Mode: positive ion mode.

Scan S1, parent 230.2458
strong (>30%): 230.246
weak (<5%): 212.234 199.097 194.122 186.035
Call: Best ion formula, uncertain: C14H32NO+. This scan alone may not settle the call. Eluted at 241 s.

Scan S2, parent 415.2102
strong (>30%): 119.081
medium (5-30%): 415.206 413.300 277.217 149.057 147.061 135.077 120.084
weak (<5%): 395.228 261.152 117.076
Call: Likely formula C24H30O6 ([M+H]+, ion C24H31O6+). Some main peaks are unassigned, so the spectrum may be mixed. Eluted at 242 s.

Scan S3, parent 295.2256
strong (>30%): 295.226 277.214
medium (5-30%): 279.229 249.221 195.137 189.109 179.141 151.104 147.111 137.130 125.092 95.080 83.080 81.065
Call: The ion is C18H31O3+. Eluted at 244 s.

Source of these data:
Organism or sample type: Homo sapiens
Mass spectrometer: maXis
Study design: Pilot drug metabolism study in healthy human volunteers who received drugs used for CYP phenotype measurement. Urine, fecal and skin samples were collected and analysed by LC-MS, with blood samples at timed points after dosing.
Sample metadata: material: skin; clinical group: healthy
Dataset: DrugMetabolism
Tags: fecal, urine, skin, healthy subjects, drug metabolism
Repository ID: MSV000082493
